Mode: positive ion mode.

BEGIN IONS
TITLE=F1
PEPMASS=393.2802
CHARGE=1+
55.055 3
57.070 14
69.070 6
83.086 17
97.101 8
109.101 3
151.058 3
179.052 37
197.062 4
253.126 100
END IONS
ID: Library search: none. No formula scored well. Small ions: 97.101 C7H13+, 83.086 C6H11+, 69.070 C5H9+, 57.070 C4H9+. It comes off at 7.0 min.

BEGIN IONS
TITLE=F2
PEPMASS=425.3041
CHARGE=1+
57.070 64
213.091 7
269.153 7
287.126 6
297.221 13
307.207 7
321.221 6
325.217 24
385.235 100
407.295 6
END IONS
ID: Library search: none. No formula scored well. Small ions: 57.070 C4H9+. It comes off at 6.9 min.

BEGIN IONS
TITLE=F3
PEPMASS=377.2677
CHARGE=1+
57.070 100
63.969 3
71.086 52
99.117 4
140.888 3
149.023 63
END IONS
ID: C23H37O4+; most likely C23H36O4 as [M+H]+. No structure assigned. Likely class: Benzene and substituted derivatives. It comes off at 7.0 min.
Possible structures for C23H36O4 [M+H]+ (probability): CC(C)CCCCCOC(=O)c1ccccc1C(=O)OCCCCC(C)C (in silico) (12%); something else (88%)
Fragment ions: 149.023: C8H5O3+; 71.086: C5H11+; 57.070: C4H9+

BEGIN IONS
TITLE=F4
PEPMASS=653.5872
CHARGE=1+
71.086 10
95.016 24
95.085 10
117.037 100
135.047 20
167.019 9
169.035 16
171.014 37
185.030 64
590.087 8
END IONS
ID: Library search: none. No formula scored well. Small ions: 95.085 C7H11+, 71.086 C5H11+. It comes off at 6.9 min.

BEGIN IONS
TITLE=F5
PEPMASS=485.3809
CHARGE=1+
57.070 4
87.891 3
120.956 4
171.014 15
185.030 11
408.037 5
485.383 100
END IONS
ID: Ion formula C26H54NaO6+; adduct and structure open. This ion alone may not settle the call. It comes off at 7.0 min.

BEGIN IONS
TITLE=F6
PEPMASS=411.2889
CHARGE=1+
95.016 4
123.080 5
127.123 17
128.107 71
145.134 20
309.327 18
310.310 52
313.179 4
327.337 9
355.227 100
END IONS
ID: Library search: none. No formula scored well. Losses from the precursor: C4H8 to 355.227. Small ions: 145.134 C7H17N2O+, 128.107 C7H14NO+, 127.123 C7H15N2+. It comes off at 7.0 min.

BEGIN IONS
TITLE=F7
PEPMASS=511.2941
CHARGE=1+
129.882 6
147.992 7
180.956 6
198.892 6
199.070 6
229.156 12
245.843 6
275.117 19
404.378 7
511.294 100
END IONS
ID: Ion formula C29H45NaO4P+; adduct and structure open. This ion alone may not settle the call. It comes off at 6.9 min.

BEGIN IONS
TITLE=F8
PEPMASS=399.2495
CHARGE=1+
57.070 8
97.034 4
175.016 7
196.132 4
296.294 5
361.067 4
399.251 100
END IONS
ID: Ion formula C23H36NaO4+; adduct and structure open. This ion alone may not settle the call. It comes off at 7.0 min.

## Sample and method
MS platform: Q Exactive
Run type: blank
Study: Bacteriophage
MassIVE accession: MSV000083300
